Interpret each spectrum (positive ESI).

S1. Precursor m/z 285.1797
70.0654 56 C4H8N+
72.0810 39 C4H10N+
81.0699 8 C6H9+
84.0810 46 C5H10N+
86.0964 44 C5H12N+ (loss of C9H13NO4)
98.0600 13 C5H8NO+ (loss of C9H17NO3)
110.0713 28
116.0706 43 C5H10NO2+ (loss of C9H15NO2)
126.0914 100 C7H12NO+ (loss of C7H13NO3)
127.0240 7
128.0614 7
128.0708 9 C6H10NO2+ (loss of C8H15NO2)
129.1024 9 C6H13N2O+ (loss of C8H12O3)
173.0923 29 C7H13N2O3+ (loss of C7H12O)
188.0700 26
239.1754 28 C13H23N2O2+ (loss of CH2O2)
244.0636 8
285.1808 86 C14H25N2O4+ (precursor)
What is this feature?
Likely formula C14H24N2O4 ([M+H]+, ion C14H25N2O4+). Estimated probability 0.81. It comes off at 0.9 min.
Ranked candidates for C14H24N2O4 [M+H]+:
0.14 CCC(C)C(NC(=O)C1CCCN(C(C)=O)C1)C(=O)O
0.86 none of these

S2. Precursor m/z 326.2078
70.0654 100 C4H8N+
72.0812 5 C4H10N+
84.0810 8 C5H10N+
86.0966 27 C5H12N+
98.0600 14 C5H8NO+
110.0713 5 C5H8N3+
116.0704 21 C5H10NO2+
120.0804 5 C8H10N+
129.1025 5 C6H13N2O+ (loss of C10H15NO3)
132.0442 7 C8H6NO+ (loss of C8H22N2O3)
136.0755 5 C8H10NO+ (loss of C8H18N2O3)
156.0767 5 C6H10N3O2+ (loss of C10H18O2)
183.1491 26 C10H19N2O+ (loss of C6H9NO3)
211.1445 40 C11H19N2O2+ (loss of C5H9NO2)
213.1232 69 C10H17N2O3+ (loss of C6H11NO)
214.1256 5
274.9062 6
326.2064 9 C16H28N3O4+ (precursor)
What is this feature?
[M+H]+ of C16H27N3O4; a weak lead is Ile-Pro-Pro, CCC(C)C(N)C(=O)N1CCCC1C(=O)N1CCCC1C(=O)O or something close to it. Class: Polypeptides. Estimated probability 0.56. It comes off at 0.9 min.
Ranked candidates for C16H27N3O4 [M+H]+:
0.56 Ile-Pro-Pro, CCC(C)C(N)C(=O)N1CCCC1C(=O)N1CCCC1C(=O)O
0.13 Leu-Pro-Pro, CC(C)CC(N)C(=O)N1CCCC1C(=O)N1CCCC1C(=O)O
0.31 none of these

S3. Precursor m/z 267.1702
70.0654 11 C4H8N+ (loss of C10H15NO3)
72.0811 79 C4H10N+ from *CCCCN
73.0844 4
84.0809 4
86.0965 10 C5H12N+ (loss of C9H11NO3)
95.0492 3
112.0868 11
120.0808 16 C8H10N+ (loss of C6H13NO3)
129.1024 4 C6H13N2O+ from *CC(=O)NCCCCN
136.0615 8
136.0755 9 C8H10NO+ (loss of C6H13NO2)
137.0598 53 C8H9O2+ from *Cc1ccc(O)c(OC)c1
153.0403 3
179.0703 26 C10H11O3+ from *C(=O)CCc1ccc(O)c(OC)c1
220.9057 3
250.1435 100 C14H20NO3+ (loss of NH3)
251.1475 16
267.1699 71 C14H23N2O3+ (precursor)
What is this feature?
Likely COc1cc(CCC(=O)NCCCCN)ccc1O (C14H22N2O3, [M+H]+). Class: Phenols. Estimated probability 0.74. It comes off at 0.9 min.
Ranked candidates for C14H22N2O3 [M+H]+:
0.74 COc1cc(CCC(=O)NCCCCN)ccc1O
0.26 none of these

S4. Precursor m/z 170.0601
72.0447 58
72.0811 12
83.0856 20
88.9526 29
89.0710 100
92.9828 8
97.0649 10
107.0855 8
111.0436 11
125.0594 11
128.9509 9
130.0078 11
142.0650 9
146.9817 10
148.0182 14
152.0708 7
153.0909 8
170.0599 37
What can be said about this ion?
Ion formula probably C11H8NO+. Possibly formed in the source. Some main peaks are unassigned, so the spectrum may be mixed. It comes off at 1.0 min.

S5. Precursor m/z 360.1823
70.0655 45 C4H8N+
72.0811 59 C4H10N+
74.0603 74 C3H8NO+
84.0444 27 C4H6NO+
84.0808 44 C5H10N+
86.0965 100 C5H12N+
116.0709 28 C5H10NO2+
119.0814 39
132.1019 29 C6H14NO2+
167.0813 29
200.1281 35 C10H18NO3+ (loss of C10H8O2)
212.1036 15 C11H16O4+•
230.1140 42
232.1697 15 C15H22NO+ (loss of C5H4O4)
282.1213 27
300.1311 50
307.1642 33
360.1876 53
What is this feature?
Ion formula probably C20H26NO5+. This scan alone may not settle the call. Estimated probability 0.76. It comes off at 1.0 min.
Ranked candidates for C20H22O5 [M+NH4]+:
0.30 Di(propylene glycol) dibenzoate, CC(COCC(C)OC(=O)c1ccccc1)OC(=O)c1ccccc1
0.04 3-(2-benzoyloxypropoxy)propyl benzoate, CC(COCCCOC(=O)c1ccccc1)OC(=O)c1ccccc1
0.04 2-(2-benzoyloxypropoxy)propyl benzoate, CC(COC(=O)c1ccccc1)OCC(C)OC(=O)c1ccccc1
0.62 none of these

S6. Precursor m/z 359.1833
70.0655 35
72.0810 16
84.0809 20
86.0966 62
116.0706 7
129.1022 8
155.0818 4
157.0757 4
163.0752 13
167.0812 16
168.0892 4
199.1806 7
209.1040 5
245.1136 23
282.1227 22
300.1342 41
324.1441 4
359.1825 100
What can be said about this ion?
Fragments with one fitting formula: 157.0757 C10H9N2+, 116.0706 C5H10NO2+, 86.0966 C5H12N+, 84.0809 C5H10N+, 72.0810 C4H10N+, 70.0655 C4H8N+. No confident formula. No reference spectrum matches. It comes off at 1.0 min.

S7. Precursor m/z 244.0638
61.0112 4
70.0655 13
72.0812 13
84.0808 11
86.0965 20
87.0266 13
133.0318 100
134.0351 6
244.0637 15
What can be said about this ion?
Tentative formulas, best first: C10H14NO4S+ 0.74. If right, neutral C10H13NO4S, [M+H]+. If C10H14NO4S+: peaks explained: 133.0318 C5H9O2S+, 87.0266 C4H7S+, 84.0808 C5H10N+, 72.0812 C4H10N+, 70.0655 C4H8N+, 61.0112 C2H5S+. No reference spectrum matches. It comes off at 1.0 min.

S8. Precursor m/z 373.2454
70.0655 8 C4H8N+
72.0812 8 C4H10N+
84.0445 7 C4H6NO+
84.0809 21 C5H10N+
86.0965 98 C5H12N+
101.0708 5 C4H9N2O+
116.0707 6 C5H10NO2+
129.1024 6 C6H13N2O+
130.0500 46 C5H8NO3+
140.0681 14 C5H8N4O+•
147.0764 100 C5H11N2O3+
148.0799 7
167.1486 4
199.1797 24 C11H23N2O+ (loss of C6H10N2O4)
227.1758 16 C12H23N2O2+ (loss of C5H10N2O3)
260.1603 17 C11H22N3O4+ (loss of C6H11NO)
310.1572 4
350.1429 4
Annotation?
[M+H]+ of C17H32N4O5; a weak lead is Ile-Ile-Gln, CCC(C)C(N)C(=O)NC(C(=O)NC(CCC(N)=O)C(=O)O)C(C)CC or something close to it. Estimated probability 0.52. It comes off at 1.0 min.
Ranked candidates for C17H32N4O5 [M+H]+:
0.12 Ile-Ile-Gln, CCC(C)C(N)C(=O)NC(C(=O)NC(CCC(N)=O)C(=O)O)C(C)CC
0.04 Ile-Leu-Gln, CCC(C)C(N)C(=O)NC(CC(C)C)C(=O)NC(CCC(N)=O)C(=O)O
0.03 Leu-Leu-Gln, CC(C)CC(N)C(=O)NC(CC(C)C)C(=O)NC(CCC(N)=O)C(=O)O
0.81 none of these

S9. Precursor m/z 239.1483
70.0654 4
84.9597 3
89.0598 100 C4H9O2+ from *CCOCCO
105.0329 3
120.0807 4
132.0809 21
133.0859 38 C6H13O3+ from *CCOCCOCCO
135.0438 3
135.0806 5 C9H11O+ (loss of CH12O5)
192.1018 47
193.1058 10
195.1221 5 C8H19O5+ (loss of C2H4O)
206.1582 3
216.0552 10
234.0645 6
239.1463 4 C10H23O6+ (precursor)
What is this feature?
Likely pentaethylene glycol, OCCOCCOCCOCCOCCO (C10H22O6, [M+H]+). Estimated probability 0.75. It comes off at 1.1 min.
Ranked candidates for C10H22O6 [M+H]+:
0.75 pentaethylene glycol, OCCOCCOCCOCCOCCO
0.25 none of these

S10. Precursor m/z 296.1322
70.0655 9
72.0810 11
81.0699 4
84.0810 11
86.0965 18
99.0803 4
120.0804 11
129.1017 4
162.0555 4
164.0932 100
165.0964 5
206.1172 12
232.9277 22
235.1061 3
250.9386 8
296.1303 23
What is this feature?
Fragments with one fitting formula: 120.0804 C8H10N+, 86.0965 C5H12N+, 84.0810 C5H10N+, 72.0810 C4H10N+, 70.0655 C4H8N+. No confident formula. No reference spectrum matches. It comes off at 1.1 min.

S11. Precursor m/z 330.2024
70.0655 100 C4H8N+
72.0810 25 C4H10N+
84.0444 8 C4H6NO+
84.0809 16 C5H10N+
86.0965 63 C5H12N+
88.0217 8
116.0707 47 C5H10NO2+
129.1025 6 C6H13N2O+
130.0320 14
183.1493 17 C10H19N2O+ (loss of C5H9NO4)
186.1237 13 C8H16N3O2+ (loss of C7H12O3)
187.1439 13 C9H19N2O2+ (loss of C6H9NO3)
211.1441 14 C11H19N2O2+ (loss of C4H9NO3)
215.1391 6 C10H19N2O3+ (loss of C5H9NO2)
217.1186 83 C9H17N2O4+ (loss of C6H11NO)
218.1219 8
303.1224 7
330.2012 15 C15H28N3O5+ (precursor)
Which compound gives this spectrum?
[M+H]+ of C15H27N3O5; a weak lead is Ile-Pro-Thr, CCC(C)C(N)C(=O)N1CCCC1C(=O)NC(C(=O)O)C(C)O or something close to it. Estimated probability 0.58. It comes off at 1.1 min.
Ranked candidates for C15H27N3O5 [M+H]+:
0.58 Ile-Pro-Thr, CCC(C)C(N)C(=O)N1CCCC1C(=O)NC(C(=O)O)C(C)O
0.12 Leu-Pro-Thr, CC(C)CC(N)C(=O)N1CCCC1C(=O)NC(C(=O)O)C(C)O
0.30 none of these

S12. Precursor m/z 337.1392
70.0655 31 C4H8N+
72.0810 47 C4H10N+
84.0808 28 C5H10N+
86.0964 46 C5H12N+
116.0707 52 C5H10NO2+
120.0807 80 C8H10N+
129.1021 52 C6H13N2O+
132.0807 27 C9H10N+
136.0755 32 C8H10NO+
146.0600 57 C9H8NO+ (loss of C7H13NO5)
156.0810 27 C11H10N+ (loss of C5H11NO6)
188.0552 27 C7H10NO5+ (loss of C9H11NO)
188.0704 95 C11H10NO2+ (loss of C5H11NO4)
191.1173 35 C11H15N2O+ (loss of C5H6O5)
229.0971 100 C13H13N2O2+ (loss of C3H8O4)
301.1174 26 C16H17N2O4+ (loss of 2 H2O)
302.0998 48
319.1283 31 C16H19N2O5+ (loss of H2O)
What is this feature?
Likely formula C16H20N2O6 ([M+H]+, ion C16H21N2O6+). This scan alone may not settle the call. Estimated probability 0.85. It comes off at 1.1 min.

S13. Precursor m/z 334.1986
70.0654 8 C4H8N+
72.0811 7 C4H10N+
74.0603 42 C3H8NO+
84.0808 13 C5H10N+
86.0965 45 C5H12N+
87.0999 6
112.0760 12 C6H10NO+
130.0863 100 C6H12NO2+
132.1017 19 C6H14NO2+
150.0629 14
157.0970 29 C7H13N2O2+ (loss of C7H15NO4)
162.0551 14 C9H8NO2+ (loss of C5H20N2O4)
175.1076 70 C7H15N2O3+ (loss of C7H13NO3)
185.0916 8 C8H13N2O3+ (loss of C6H15NO3)
203.1029 62 C8H15N2O4+ (loss of C6H13NO2)
215.1406 5
233.1499 15 C10H21N2O4+ (loss of C4H7NO2)
272.1609 22 C12H22N3O4+ (loss of C2H6O2)
Annotation?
Likely formula C14H27N3O6 ([M+H]+, ion C14H28N3O6+). This scan alone may not settle the call. Estimated probability 0.85. It comes off at 1.1 min.
Ranked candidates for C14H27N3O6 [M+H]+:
0.15 Thr-Thr-Leu, CC(C)CC(NC(=O)C(NC(=O)C(N)C(C)O)C(C)O)C(=O)O
0.05 Thr-Thr-Ile, CCC(C)C(NC(=O)C(NC(=O)C(N)C(C)O)C(C)O)C(=O)O
0.80 none of these

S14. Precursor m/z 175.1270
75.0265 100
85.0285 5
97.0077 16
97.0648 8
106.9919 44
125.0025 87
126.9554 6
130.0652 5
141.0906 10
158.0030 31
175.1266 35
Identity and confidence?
Likely formula C8H18N2S ([M+H]+, ion C8H19N2S+). Some main peaks are unassigned, so the spectrum may be mixed. It comes off at 1.1 min.

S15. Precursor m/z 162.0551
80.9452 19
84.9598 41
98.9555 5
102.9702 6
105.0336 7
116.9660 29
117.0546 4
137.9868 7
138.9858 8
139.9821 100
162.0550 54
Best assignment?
Probably not a sample metabolite as such: magnesium adduct ion, MgC3H12N3OS+. Estimated probability 0.56. It comes off at 1.1 min.

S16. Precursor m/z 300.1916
70.0655 100 C4H8N+
71.0686 5
72.0811 19 C4H10N+
84.0445 5 C4H6NO+
84.0809 9 C5H10N+
86.0967 40 C5H12N+
110.0713 6 C5H8N3+ (loss of C9H18O4)
116.0704 25 C5H10NO2+ (loss of C9H16N2O2)
120.0806 19 C8H10N+ (loss of C6H16N2O4)
128.0707 8 C6H10NO2+ (loss of C8H16N2O2)
141.1021 33 C7H13N2O+ (loss of C7H13NO3)
157.1339 7 C8H17N2O+ (loss of C6H9NO3)
169.0972 26 C8H13N2O2+ (loss of C6H13NO2)
185.1293 6 C9H17N2O2+ (loss of C5H9NO2)
213.1453 5
229.1547 69 C11H21N2O3+ (loss of C3H5NO)
230.1574 8
300.1904 10 C14H26N3O4+ (precursor)
What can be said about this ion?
[M+H]+ of C14H25N3O4; a weak lead is Ala-Pro-Ile, CCC(C)C(NC(=O)C1CCCN1C(=O)C(C)N)C(=O)O or something close to it. Class: Carboxylic acids and derivatives. Estimated probability 0.51. It comes off at 1.2 min.
Ranked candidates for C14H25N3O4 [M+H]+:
0.10 Ala-Pro-Ile, CCC(C)C(NC(=O)C1CCCN1C(=O)C(C)N)C(=O)O
0.05 Ala-Pro-Leu, CC(C)CC(NC(=O)C1CCCN1C(=O)C(C)N)C(=O)O
0.85 none of these

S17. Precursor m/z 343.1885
70.0654 9 C4H8N+
86.0964 6 C5H12N+
105.0336 7 C7H5O+
115.0866 4 C5H11N2O+
117.0911 2
130.0651 25 C9H8N+
132.0808 9 C9H10N+
152.0822 4 C7H10N3O+ (loss of C10H13N3O)
153.0658 13 C7H9N2O2+ (loss of C10H14N4)
155.0814 26 C7H11N2O2+ (loss of C10H12N4)
163.0753 13 C10H11O2+ (loss of C7H12N6)
170.0600 7 C11H8NO+ (loss of C6H15N5O)
197.1031 4 C8H13N4O2+ (loss of C9H10N2)
283.1544 6 C16H19N4O+ (loss of CH4N2O)
284.1384 57 C16H18N3O2+ (loss of CH5N3)
285.1416 13
326.1604 17 C17H20N5O2+ (loss of NH3)
343.1879 100 C17H23N6O2+ (precursor)
Which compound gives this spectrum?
[M+H]+ of C17H22N6O2; a weak lead is NC(N)=NCCCC1NC(=O)C(Cc2c[nH]c3ccccc23)NC1=O or something close to it. Estimated probability 0.54. It comes off at 1.2 min.
Ranked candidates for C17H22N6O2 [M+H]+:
0.54 NC(N)=NCCCC1NC(=O)C(Cc2c[nH]c3ccccc23)NC1=O
0.46 none of these

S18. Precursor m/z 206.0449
128.9508 6
129.0545 5
144.0807 4
146.0601 36
147.0632 4
147.0808 5
159.0917 4
163.9404 6
178.0499 98 C9H8NO3+ (loss of CO)
179.0529 9
181.9511 6
188.0706 50
189.0738 7
206.0449 100 C10H8NO4+ (precursor)
What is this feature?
Likely xanthurenic acid, O=C(O)c1cc(O)c2cccc(O)c2n1 (C10H7NO4, [M+H]+). Estimated probability 0.74. It comes off at 1.2 min.
Ranked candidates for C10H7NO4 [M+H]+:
0.74 xanthurenic acid, O=C(O)c1cc(O)c2cccc(O)c2n1
0.26 none of these

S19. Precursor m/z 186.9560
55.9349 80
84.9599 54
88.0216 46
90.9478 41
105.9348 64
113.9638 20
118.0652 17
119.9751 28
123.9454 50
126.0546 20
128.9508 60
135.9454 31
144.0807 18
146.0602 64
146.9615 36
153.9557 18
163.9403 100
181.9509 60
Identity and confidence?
Likely inorganic or metal-containing ion. Estimated probability 0.80. It comes off at 1.2 min.

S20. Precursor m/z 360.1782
70.0654 15
72.0810 16
84.0443 5
84.0810 6
86.0965 100
114.0550 5
116.0708 13
163.0758 12 C10H11O2+ (loss of C10H15NO3)
164.1068 12 C10H14NO+ (loss of C10H12O4)
167.0816 5
199.1808 40
200.1279 49 C10H18NO3+ (loss of C10H8O2)
218.1381 14 C10H20NO4+ (loss of C10H6O)
227.1751 16
300.1346 5
307.1642 44
325.1763 27
343.1868 8
Annotation?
Ion formula probably C20H26NO5+. This scan alone may not settle the call. Estimated probability 0.79. It comes off at 1.2 min.

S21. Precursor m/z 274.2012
70.0654 7 C4H8N+
72.0810 7 C4H10N+
84.0809 4 C5H10N+ (loss of C9H18O4)
84.9598 9
86.0966 9 C5H12N+ (loss of C9H16O4)
120.0802 3 C8H10N+ (loss of C6H18O4)
158.9273 3
194.1902 3 C13H24N+ (loss of CH4O4)
196.1698 3 C12H22NO+ (loss of C2H6O3)
204.9341 3
214.1802 3 C12H24NO2+ (loss of C2H4O2)
215.0529 7
220.1700 4 C14H22NO+ (loss of 3 H2O)
232.9284 25
238.1812 13 C14H24NO2+ (loss of 2 H2O)
250.9388 12
256.1904 23 C14H26NO3+ (loss of H2O)
274.2009 100 C14H28NO4+ (precursor)
Identity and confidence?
Likely formula C14H27NO4 ([M+H]+, ion C14H28NO4+). Estimated probability 0.85. It comes off at 1.3 min.

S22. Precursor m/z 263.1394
70.0655 100 C4H8N+ (loss of C10H11NO3)
71.0688 5
86.0966 21 C5H12N+ (loss of C9H7NO3)
146.0601 6 C9H8NO+ (loss of C5H11NO2)
156.0808 4 C11H10N+ (loss of C3H9NO3)
160.0756 5 C10H10NO+ (loss of C4H9NO2)
182.0599 6 C12H8NO+ (loss of C2H11NO2)
188.0703 12 C11H10NO2+ (loss of C3H9NO)
200.0704 3
202.0862 27 C12H12NO2+ (loss of C2H7NO)
203.0897 3
228.0647 6
246.0763 17
263.1389 16 C14H19N2O3+ (precursor)
What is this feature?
Likely formula C14H18N2O3 ([M+H]+, ion C14H19N2O3+). Estimated probability 0.75. It comes off at 1.3 min.

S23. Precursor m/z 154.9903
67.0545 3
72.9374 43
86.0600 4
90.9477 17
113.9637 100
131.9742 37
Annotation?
Likely inorganic or metal-containing ion. Estimated probability 0.80. It comes off at 1.3 min.

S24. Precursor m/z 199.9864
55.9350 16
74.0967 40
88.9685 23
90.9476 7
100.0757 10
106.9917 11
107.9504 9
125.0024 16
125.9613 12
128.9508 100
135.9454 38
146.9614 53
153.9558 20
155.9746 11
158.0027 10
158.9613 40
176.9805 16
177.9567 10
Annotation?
Likely inorganic or metal-containing ion. Estimated probability 0.80. It comes off at 1.3 min.

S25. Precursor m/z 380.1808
70.0654 6 C4H8N+
72.0811 57 C4H10N+
84.0808 3
86.0964 11 C5H12N+
120.0807 100 C8H10N+
121.0840 11
219.1487 48 C13H19N2O+ (loss of C5H7NO5)
220.1523 4
247.1437 16 C14H19N2O2+ (loss of C4H7NO4)
281.1118 11 C13H17N2O5+ (loss of C5H9NO)
What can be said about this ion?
[M+H]+ of C18H25N3O6; a weak lead is Val-Phe-Asp, CC(C)C(N)C(=O)NC(Cc1ccccc1)C(=O)NC(CC(=O)O)C(=O)O or something close to it. Class: Polypeptides. Estimated probability 0.63. It comes off at 1.4 min.
Ranked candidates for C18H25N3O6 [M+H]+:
0.63 Val-Phe-Asp, CC(C)C(N)C(=O)NC(Cc1ccccc1)C(=O)NC(CC(=O)O)C(=O)O
0.37 none of these

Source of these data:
Sample origin: Mus musculus
MS platform: Q Exactive
Study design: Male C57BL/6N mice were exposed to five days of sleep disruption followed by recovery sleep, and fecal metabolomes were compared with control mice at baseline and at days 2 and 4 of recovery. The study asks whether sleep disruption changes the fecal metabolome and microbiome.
Material: feces
Strain: C57BL/6N
Method: C18 UHPLC, Q Exactive, positive mode
Data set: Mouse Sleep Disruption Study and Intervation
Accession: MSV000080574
